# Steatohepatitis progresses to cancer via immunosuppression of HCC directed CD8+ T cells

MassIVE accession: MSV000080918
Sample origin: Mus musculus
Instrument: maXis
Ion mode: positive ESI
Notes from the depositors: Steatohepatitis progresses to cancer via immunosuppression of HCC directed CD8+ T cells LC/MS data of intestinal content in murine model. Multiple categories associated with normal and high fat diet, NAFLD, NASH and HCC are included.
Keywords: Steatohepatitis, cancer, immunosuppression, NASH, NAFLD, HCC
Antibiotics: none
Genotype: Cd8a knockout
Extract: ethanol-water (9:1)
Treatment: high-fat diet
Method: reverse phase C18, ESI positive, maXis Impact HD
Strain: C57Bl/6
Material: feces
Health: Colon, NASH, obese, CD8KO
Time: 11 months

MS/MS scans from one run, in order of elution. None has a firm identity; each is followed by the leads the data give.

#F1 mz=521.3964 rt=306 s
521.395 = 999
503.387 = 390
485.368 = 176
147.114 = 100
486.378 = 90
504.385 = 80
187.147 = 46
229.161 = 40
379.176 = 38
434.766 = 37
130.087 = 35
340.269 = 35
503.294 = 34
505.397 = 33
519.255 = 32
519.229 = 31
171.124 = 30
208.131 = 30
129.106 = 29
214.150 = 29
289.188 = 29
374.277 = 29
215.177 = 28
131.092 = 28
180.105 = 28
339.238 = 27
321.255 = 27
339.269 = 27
Likely formula C30H52N2O5 ([M+H]+, ion C30H53N2O5+).
Chance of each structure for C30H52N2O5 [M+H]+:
CC(CCC(=O)NCCCCC(N)C(=O)O)C1CCC2C3C(O)CC4CC(O)CCC4(C)C3CCC12C (in silico): 0.09
CC(CCC(=O)NCCCCCC(=O)NO)C1CCC2C3C(O)CC4CC(O)CCC4(C)C3CCC12C: 0.08
CC(CCC(=O)NCCCCC(N)C(=O)O)C1CCC2C3CCC4CC(O)CCC4(C)C3CC(O)C12C: 0.07
Lys-CDCA, CC(CCC(=O)NC(CCCCN)C(=O)O)C1CCC2C3C(O)CC4CC(O)CCC4(C)C3CCC12C: 0.05
other: 0.71
Peak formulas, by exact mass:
521.395 precursor
503.387 C30H51N2O4+ (loss of H2O)
321.255 C19H33N2O2+
215.177 C11H23N2O2+
147.114 C6H15N2O2+
130.087 C6H12NO2+

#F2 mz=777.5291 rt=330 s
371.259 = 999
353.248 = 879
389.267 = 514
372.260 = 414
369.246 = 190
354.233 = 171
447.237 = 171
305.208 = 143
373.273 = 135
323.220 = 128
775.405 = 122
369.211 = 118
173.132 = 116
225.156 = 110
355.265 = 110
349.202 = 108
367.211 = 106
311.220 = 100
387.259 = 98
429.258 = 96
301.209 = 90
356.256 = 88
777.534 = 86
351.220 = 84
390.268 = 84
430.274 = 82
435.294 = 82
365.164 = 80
Best ion formula, uncertain: C48H73O8+.
Peak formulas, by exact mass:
777.534 precursor
447.237 C25H35O7+
435.294 C29H39O3+
371.259 C24H35O3+
369.246 C24H33O3+
355.265 C24H35O2+
353.248 C24H33O2+
351.220 C20H31O5+
349.202 C20H29O5+

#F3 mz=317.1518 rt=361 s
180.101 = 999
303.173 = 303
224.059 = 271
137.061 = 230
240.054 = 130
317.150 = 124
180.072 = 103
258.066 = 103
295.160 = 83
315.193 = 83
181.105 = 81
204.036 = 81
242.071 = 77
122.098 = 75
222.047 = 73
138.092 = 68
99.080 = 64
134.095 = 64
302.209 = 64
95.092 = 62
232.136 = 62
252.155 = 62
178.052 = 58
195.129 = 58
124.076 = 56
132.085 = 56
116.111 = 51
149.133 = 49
Best ion formula, uncertain: C20H22NaO2+. This ion alone may not settle the call. Much of the strong signal is not assigned to this ion.

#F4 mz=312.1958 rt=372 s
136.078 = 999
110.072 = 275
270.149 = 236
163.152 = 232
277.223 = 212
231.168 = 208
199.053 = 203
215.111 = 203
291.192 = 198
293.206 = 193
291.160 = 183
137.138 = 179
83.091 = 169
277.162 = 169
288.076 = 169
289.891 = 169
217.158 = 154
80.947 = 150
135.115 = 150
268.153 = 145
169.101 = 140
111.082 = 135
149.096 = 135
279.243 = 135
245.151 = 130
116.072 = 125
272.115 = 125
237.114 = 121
Best ion formula, uncertain: C20H26NO2+. Much of the strong signal is not assigned to this ion.

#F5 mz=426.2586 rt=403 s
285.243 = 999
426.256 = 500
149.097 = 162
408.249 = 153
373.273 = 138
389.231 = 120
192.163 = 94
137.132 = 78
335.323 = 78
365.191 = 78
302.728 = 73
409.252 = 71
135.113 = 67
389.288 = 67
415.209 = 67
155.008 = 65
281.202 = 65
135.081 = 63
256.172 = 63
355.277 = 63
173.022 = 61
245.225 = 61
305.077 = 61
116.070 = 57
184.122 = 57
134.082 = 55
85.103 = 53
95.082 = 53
Mass differences fit H2O to 408.249. By mass alone: 149.097 C10H13O+, 137.132 C10H17+, 135.113 C5H15N2O2+, 134.082 C5H12NO3+.

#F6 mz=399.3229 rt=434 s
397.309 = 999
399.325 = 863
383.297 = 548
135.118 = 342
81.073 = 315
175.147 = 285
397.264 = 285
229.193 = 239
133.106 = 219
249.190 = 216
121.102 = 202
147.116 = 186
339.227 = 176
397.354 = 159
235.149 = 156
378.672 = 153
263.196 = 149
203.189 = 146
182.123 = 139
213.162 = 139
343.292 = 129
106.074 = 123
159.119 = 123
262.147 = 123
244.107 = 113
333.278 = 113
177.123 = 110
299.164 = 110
By mass alone: 121.102 C9H13+.

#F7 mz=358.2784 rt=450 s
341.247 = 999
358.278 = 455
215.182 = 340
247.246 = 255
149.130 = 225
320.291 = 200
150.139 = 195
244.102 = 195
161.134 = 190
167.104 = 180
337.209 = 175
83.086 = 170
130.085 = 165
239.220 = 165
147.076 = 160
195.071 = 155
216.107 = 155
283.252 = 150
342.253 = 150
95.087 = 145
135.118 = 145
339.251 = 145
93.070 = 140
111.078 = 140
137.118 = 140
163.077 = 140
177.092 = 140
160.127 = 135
By mass alone: 147.076 C5H11N2O3+, 93.070 C7H9+, 83.086 C6H11+.

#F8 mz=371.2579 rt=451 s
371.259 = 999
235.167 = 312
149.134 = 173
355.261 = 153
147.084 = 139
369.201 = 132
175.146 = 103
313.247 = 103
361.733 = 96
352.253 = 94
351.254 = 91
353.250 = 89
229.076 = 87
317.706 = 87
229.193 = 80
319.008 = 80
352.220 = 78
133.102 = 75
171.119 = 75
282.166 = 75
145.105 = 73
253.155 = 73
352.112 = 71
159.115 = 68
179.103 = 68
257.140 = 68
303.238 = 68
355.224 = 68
Best ion formula, uncertain: C24H35O3+.

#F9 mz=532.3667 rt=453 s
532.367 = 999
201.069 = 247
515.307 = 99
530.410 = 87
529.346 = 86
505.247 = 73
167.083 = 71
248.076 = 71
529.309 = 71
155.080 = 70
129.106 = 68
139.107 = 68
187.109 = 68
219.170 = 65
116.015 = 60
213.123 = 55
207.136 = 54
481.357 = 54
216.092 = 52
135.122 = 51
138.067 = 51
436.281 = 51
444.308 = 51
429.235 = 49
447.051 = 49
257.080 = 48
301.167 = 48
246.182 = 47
No annotation.

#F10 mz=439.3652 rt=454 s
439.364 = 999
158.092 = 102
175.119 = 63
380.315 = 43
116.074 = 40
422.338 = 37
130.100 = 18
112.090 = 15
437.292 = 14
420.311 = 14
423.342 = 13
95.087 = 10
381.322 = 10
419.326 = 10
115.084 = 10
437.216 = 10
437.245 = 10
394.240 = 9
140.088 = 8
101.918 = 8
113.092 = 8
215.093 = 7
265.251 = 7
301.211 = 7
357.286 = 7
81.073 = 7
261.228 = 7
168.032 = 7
A weak lead: FA 18:1 amide of arginine, C24H46N4O3, [M+H]+. A better scan would help confirm this.
Peak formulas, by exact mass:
439.364 precursor
422.338 C24H44N3O3+ (loss of NH3)
381.322 C21H41N4O2+ (loss of C3H6O)
380.315 C21H40N4O2+•
357.286 C18H37N4O3+ (loss of C6H10)
158.092 C6H12N3O2+

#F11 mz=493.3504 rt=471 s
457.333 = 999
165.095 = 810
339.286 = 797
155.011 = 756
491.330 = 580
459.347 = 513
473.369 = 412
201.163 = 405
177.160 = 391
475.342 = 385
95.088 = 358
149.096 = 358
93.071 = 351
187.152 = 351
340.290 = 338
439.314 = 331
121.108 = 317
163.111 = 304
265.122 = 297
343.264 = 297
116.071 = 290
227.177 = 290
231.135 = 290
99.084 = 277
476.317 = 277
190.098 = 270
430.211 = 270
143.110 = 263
Mass differences fit H2O to 475.342. By mass alone: 116.071 C5H10NO2+, 93.071 C7H9+.

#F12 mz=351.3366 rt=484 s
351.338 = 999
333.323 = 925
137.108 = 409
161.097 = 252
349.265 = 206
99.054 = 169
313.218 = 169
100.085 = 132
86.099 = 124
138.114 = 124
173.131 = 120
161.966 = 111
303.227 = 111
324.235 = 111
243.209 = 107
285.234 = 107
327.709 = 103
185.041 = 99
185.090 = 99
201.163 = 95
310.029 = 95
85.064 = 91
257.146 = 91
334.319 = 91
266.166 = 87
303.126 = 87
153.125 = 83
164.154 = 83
Best ion formula, uncertain: C22H43N2O+. A better scan would help confirm this.

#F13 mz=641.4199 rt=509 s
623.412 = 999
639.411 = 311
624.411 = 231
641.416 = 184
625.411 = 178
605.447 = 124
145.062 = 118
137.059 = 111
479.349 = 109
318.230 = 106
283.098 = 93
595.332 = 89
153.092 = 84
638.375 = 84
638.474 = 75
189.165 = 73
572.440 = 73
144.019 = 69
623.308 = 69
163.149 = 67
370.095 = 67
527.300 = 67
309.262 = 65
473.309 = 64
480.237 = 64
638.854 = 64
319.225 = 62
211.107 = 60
Mass differences fit H2O to 623.412, HCl to 605.447. By mass alone: 163.149 C12H19+.

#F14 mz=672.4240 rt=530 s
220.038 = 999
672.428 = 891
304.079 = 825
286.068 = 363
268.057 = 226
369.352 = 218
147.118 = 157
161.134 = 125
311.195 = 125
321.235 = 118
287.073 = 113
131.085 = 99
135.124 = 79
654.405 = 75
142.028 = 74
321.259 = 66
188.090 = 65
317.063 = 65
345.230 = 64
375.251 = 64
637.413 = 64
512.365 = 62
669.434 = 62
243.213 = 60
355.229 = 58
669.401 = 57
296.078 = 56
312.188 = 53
By mass alone: 147.118 C11H15+, 131.085 C10H11+.

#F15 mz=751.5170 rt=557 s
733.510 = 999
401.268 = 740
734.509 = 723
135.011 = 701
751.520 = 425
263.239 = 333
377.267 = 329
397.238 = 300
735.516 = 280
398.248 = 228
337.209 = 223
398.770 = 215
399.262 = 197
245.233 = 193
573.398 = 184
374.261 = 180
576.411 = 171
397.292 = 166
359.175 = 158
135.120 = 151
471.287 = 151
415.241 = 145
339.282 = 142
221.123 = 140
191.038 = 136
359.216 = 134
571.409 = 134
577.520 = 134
Mass differences fit H2O to 733.510.
